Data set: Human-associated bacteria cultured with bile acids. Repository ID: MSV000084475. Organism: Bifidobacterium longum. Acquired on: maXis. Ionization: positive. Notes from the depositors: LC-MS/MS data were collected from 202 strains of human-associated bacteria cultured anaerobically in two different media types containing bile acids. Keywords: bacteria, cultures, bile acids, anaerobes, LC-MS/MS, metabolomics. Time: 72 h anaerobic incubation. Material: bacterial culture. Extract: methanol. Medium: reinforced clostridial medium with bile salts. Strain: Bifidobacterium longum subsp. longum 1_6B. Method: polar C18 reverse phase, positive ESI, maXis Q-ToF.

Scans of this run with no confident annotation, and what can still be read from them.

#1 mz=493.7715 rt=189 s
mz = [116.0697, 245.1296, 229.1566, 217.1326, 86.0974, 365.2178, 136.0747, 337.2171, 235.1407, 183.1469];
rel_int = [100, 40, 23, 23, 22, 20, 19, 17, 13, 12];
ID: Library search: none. Formula: undetermined. Low-mass fragments fit 116.0697 C5H10NO2+, 86.0974 C5H12N+. Possible markers: 86.0974 (leucine or isoleucine immonium).

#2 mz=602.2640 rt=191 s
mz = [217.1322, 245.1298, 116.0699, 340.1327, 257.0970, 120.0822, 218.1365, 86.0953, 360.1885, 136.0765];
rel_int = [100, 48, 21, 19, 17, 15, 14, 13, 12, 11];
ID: Likely formula C29H39N5O7S ([M+H]+, ion C29H40N5O7S+). This scan alone may not settle the call.
Assigned peaks: 360.1885 C14H26N5O6+; 340.1327 C15H22N3O4S+; 257.0970 C19H13O+; 136.0765 C8H10NO+; 116.0699 C5H10NO2+
Candidates for C29H39N5O7S [M+H]+, with the chance of each: CSCCC(NC(=O)C1CCC(=O)N1)C(=O)N1CCCC1C(=O)NC(Cc1ccccc1)C(=O)N1CCCC1C(=O)O (in silico): 0.18; not listed: 0.82

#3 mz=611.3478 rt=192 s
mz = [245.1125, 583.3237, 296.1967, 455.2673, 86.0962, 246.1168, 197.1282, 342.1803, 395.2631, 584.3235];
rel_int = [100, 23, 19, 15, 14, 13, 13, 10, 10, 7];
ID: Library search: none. Formula: undetermined. Low-mass fragments fit 86.0962 C5H12N+.

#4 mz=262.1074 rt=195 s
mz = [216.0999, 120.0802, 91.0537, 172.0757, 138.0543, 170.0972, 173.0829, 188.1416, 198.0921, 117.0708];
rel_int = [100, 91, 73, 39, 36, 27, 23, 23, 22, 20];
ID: Likely formula C14H15NO4 ([M+H]+, ion C14H16NO4+).
Assigned peaks: 198.0921 C13H12NO+ loss of CH2O2 + H2O; 173.0829 C11H11NO+•; 172.0757 C11H10NO+ loss of C3H6O3; 170.0972 C12H12N+ loss of C2H4O4; 138.0543 C7H8NO2+; 120.0802 C8H10N+; 117.0708 C9H9+; 91.0537 C7H7+

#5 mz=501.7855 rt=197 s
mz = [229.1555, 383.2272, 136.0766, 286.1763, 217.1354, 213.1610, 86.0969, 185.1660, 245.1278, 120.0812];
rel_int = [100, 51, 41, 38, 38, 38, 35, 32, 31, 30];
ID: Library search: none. Formula: undetermined. Low-mass fragments fit 136.0766 C8H10NO+, 120.0812 C8H10N+, 86.0969 C5H12N+. Possible markers: 136.0766 (tyrosine immonium), 120.0812 (phenylalanine immonium), 86.0969 (leucine or isoleucine immonium).

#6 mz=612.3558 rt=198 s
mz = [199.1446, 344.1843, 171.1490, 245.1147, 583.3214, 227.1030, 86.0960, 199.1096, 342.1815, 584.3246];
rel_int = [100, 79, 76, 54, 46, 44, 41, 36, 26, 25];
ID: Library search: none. Formula: undetermined. Precursor loses C2H4 to 584.3246. Low-mass fragments fit 86.0960 C5H12N+. Possible markers: 86.0960 (leucine or isoleucine immonium).

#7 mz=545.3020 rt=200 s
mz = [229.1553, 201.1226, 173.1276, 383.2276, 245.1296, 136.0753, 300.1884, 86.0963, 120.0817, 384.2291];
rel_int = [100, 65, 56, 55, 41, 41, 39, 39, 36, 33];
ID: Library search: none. Formula: undetermined. Low-mass fragments fit 120.0817 C8H10N+, 86.0963 C5H12N+. Possible markers: 120.0817 (phenylalanine immonium), 86.0963 (leucine or isoleucine immonium).

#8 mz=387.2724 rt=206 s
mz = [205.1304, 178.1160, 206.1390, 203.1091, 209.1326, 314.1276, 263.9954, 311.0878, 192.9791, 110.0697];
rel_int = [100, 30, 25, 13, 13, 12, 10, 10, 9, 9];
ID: Composition C20H36N4NaO2+; not identified further. This scan alone may not settle the call.
Assigned peaks: 209.1326 C16H17+; 205.1304 C10H18N2NaO+; 110.0697 C3H9N3Na+

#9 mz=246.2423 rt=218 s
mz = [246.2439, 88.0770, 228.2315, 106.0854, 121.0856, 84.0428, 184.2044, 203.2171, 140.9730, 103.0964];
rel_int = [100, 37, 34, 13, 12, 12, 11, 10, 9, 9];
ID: Composition C14H32NO2+; not identified further.

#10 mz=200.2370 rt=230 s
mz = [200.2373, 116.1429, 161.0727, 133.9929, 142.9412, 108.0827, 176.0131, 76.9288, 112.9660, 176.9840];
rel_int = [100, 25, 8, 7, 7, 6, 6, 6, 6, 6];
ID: Tentative composition C13H30N+.

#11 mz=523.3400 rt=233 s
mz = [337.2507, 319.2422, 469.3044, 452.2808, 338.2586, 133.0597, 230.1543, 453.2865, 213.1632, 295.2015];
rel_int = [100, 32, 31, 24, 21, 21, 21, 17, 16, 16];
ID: Tentative composition C28H47N2O7+.

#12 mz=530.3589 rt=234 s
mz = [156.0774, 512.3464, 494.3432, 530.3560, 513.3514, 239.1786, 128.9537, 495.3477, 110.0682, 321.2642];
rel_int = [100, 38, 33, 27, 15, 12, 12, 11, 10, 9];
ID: Likely formula C30H47N3O5 ([M+H]+, ion C30H48N3O5+).
Assigned peaks: 530.3560 C30H48N3O5+ precursor; 512.3464 C30H46N3O4+ loss of H2O; 321.2642 C17H37O5+; 239.1786 C18H23+; 156.0774 C6H10N3O2+
Candidates for C30H47N3O5 [M+H]+, with the chance of each: His-DCA, CC(CCC(=O)NC(Cc1cnc[nH]1)C(=O)O)C1CCC2C3CCC4CC(O)CCC4(C)C3CC(O)C12C: 0.06; His-CDCA, CC(CCC(=O)NC(Cc1cnc[nH]1)C(=O)O)C1CCC2C3C(O)CC4CC(O)CCC4(C)C3CCC12C: 0.04; not listed: 0.90

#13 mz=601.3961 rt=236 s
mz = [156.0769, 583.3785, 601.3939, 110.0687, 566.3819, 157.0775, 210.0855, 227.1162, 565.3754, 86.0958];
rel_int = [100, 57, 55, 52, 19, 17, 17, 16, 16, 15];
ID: Likely formula C33H52N4O6 ([M+H]+, ion C33H53N4O6+).
Assigned peaks: 601.3939 C33H53N4O6+ precursor; 566.3819 C33H50N4O4+•; 565.3754 C33H49N4O4+ loss of 2 H2O; 227.1162 C11H17NO4+•; 156.0769 C6H10N3O2+; 86.0958 C5H12N+

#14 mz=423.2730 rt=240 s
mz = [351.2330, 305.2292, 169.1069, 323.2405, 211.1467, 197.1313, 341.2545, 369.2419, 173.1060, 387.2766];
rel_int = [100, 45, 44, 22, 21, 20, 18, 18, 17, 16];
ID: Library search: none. Formula: undetermined. Precursor loses 3 H2O to 369.2419.

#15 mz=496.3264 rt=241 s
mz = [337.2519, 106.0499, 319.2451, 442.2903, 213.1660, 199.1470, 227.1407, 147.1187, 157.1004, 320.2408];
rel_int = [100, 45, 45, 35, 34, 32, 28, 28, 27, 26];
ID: [M+H]+ of C27H45NO7; a weak lead is Ser-CA, CC(CCC(=O)NC(CO)C(=O)O)C1CCC2C3C(O)CC4CC(O)CCC4(C)C3CC(O)C12C or something close to it.

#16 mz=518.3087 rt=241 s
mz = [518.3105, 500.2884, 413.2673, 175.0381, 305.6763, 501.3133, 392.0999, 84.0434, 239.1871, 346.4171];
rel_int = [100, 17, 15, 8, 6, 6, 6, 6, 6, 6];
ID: Tentative composition C27H45NNaO7+.

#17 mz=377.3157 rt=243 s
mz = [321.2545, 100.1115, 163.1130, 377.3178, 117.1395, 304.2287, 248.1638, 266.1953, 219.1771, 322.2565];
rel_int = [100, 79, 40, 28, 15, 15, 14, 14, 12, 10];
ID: [M+H]+ of C23H40N2O2, probably CC(C)(C)c1cc(CCC(=O)NCCCCCCN)cc(C(C)(C)C)c1O.
Assigned peaks: 377.3178 C23H41N2O2+ precursor; 321.2545 C19H33N2O2+ (*c1cc(CCC(=O)NCCCCCCN)cc(C(C)(C)C)c1O); 304.2287 C19H30NO2+ (*CCNC(=O)CCc1cc(C(C)(C)C)c(O)c(C(C)(C)C)c1); 248.1638 C15H22NO2+; 117.1395 C6H17N2+ (*NCCCCCCN); 100.1115 C6H14N+ (*CCCCCCN)
Candidates for C23H40N2O2 [M+H]+, with the chance of each: CC(C)(C)c1cc(CCC(=O)NCCCCCCN)cc(C(C)(C)C)c1O: 0.75; not listed: 0.25

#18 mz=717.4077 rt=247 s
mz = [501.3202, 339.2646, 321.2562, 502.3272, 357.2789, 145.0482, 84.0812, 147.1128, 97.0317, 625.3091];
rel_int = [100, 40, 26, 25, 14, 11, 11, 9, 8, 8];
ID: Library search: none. Formula: undetermined. Low-mass fragments fit 147.1128 C6H15N2O2+, 84.0812 C5H10N+.

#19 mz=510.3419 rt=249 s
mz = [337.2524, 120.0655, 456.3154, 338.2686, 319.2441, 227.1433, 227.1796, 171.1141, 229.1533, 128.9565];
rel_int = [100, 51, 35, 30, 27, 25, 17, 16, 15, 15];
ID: Composition C28H48NO7+; not identified further. Much of the strong signal is not assigned to this ion.

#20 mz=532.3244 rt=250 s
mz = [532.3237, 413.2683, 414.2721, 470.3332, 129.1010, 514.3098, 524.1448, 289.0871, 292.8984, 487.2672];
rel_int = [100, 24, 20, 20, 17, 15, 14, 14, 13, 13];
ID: Tentative composition C28H47NNaO7+.

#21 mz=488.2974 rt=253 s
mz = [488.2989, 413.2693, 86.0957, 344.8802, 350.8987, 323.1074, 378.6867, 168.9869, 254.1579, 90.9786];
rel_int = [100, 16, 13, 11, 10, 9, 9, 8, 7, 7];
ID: Composition C26H43NNaO6+; not identified further. This scan alone may not settle the call.

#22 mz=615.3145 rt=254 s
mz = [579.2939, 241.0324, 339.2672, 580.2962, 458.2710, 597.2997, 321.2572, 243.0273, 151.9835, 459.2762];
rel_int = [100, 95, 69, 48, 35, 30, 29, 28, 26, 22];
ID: Likely formula C30H50N2O7S2 ([M+H]+, ion C30H51N2O7S2+). Class: Steroids and steroid derivatives. This scan alone may not settle the call.
Assigned peaks: 597.2997 C30H49N2O6S2+ loss of H2O; 579.2939 C30H47N2O5S2+ loss of 2 H2O; 458.2710 C27H40NO3S+; 339.2672 C24H35O+
Candidates for C30H50N2O7S2 [M+H]+, with the chance of each: CC(CCC(=O)NC(CSSCC(N)C(=O)O)C(=O)O)C1CCC2C3CCC4CC(O)CCC4(C)C3CC(O)C12C (in silico): 0.19; not listed: 0.81

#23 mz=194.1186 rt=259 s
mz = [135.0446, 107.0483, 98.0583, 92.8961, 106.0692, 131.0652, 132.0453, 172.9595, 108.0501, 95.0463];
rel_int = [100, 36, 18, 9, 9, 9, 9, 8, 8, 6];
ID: Composition C11H16NO2+; not identified further. This scan alone may not settle the call.
Assigned peaks: 135.0446 C8H7O2+ loss of C3H9N; 132.0453 C8H6NO+ loss of C3H10O; 107.0483 C7H7O+ loss of C4H9NO
Candidates, with the chance of each: (4-carboxyphenyl)methyl-trimethylazanium, C[N+](C)(C)Cc1ccc(C(=O)O)cc1 as [M]+: 0.11; 2-phenyl-2-(trimethylazaniumyl)acetate, C[N+](C)(C)C(C(=O)[O-])c1ccccc1 as [M+H]+: 0.03; C[N+](C)(C)CC(=O)c1ccc(O)cc1 as [M]+ (in silico): 0.03; not listed: 0.83

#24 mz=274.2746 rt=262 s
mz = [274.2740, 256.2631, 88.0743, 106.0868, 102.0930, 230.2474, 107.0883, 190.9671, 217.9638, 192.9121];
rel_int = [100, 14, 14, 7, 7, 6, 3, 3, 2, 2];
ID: [M+H]+ of C16H35NO2; a weak lead is Lauryldiethanolamine, CCCCCCCCCCCCN(CCO)CCO or something close to it.

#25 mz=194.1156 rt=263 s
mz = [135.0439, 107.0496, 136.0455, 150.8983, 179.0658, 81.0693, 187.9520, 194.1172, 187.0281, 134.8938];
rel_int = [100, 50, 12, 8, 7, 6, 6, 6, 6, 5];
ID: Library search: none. Formula: undetermined. Low-mass fragments fit 81.0693 C6H9+.

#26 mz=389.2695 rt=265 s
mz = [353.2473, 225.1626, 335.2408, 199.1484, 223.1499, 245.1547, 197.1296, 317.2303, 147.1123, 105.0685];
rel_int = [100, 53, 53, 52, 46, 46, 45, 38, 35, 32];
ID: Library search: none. Formula: undetermined. Precursor loses 2 H2O to 353.2473. Low-mass fragments fit 147.1123 C6H15N2O2+.

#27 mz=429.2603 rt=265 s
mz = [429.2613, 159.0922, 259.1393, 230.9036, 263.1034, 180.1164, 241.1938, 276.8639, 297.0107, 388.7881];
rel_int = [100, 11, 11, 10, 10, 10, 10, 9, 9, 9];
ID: Composition C24H38NaO5+; not identified further. This scan alone may not settle the call.

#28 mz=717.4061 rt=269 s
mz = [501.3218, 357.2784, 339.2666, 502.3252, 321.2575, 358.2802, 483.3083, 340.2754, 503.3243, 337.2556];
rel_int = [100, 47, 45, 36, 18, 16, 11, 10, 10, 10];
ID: Likely formula C36H60O14 ([M+H]+, ion C36H61O14+).

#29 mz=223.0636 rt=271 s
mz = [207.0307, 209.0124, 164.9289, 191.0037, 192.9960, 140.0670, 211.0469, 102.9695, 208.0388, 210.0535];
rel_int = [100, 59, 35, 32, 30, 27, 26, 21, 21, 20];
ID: Tentative composition C9H19S3+. This scan alone may not settle the call. Much of the strong signal is not assigned to this ion.

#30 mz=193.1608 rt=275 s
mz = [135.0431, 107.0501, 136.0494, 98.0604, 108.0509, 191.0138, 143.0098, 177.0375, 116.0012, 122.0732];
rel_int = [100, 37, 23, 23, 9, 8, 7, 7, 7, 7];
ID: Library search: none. Formula: undetermined. Low-mass fragments fit 107.0501 C7H7O+.

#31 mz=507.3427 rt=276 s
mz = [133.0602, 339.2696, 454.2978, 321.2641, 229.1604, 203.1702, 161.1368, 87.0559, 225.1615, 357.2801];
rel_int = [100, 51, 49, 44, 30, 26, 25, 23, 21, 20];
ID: [M+H]+ of C28H46N2O6; a weak lead is Asn-DCA, CC(CCC(=O)NC(CC(N)=O)C(=O)O)C1CCC2C3CCC4CC(O)CCC4(C)C3CC(O)C12C or something close to it.
Assigned peaks: 454.2978 C28H40NO4+ loss of 2 H2O + NH3; 357.2801 C24H37O2+; 339.2696 C24H35O+; 321.2641 C17H37O5+; 133.0602 C4H9N2O3+; 87.0559 C3H7N2O+
Candidates for C28H46N2O6 [M+H]+, with the chance of each: Asn-DCA, CC(CCC(=O)NC(CC(N)=O)C(=O)O)C1CCC2C3CCC4CC(O)CCC4(C)C3CC(O)C12C: 0.09; Asn-UDCA, CC(CCC(=O)NC(CC(N)=O)C(=O)O)C1CCC2C3C(O)CC4CC(O)CCC4(C)C3CCC12C: 0.05; not listed: 0.86

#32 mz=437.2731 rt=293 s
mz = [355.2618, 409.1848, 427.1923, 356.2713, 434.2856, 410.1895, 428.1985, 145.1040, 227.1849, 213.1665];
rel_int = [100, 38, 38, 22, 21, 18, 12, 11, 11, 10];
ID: Tentative composition C25H41O4S+. This scan alone may not settle the call.

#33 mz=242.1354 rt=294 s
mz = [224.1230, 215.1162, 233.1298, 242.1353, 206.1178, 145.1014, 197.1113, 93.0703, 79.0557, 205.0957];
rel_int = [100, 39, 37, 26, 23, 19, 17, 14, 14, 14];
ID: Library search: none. Formula: undetermined.

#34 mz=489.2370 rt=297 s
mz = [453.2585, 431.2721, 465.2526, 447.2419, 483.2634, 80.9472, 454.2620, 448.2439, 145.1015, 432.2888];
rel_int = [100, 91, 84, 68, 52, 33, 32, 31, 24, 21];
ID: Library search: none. Formula: undetermined. Precursor loses HCl to 453.2585. Low-mass fragments fit 145.1015 C11H13+.
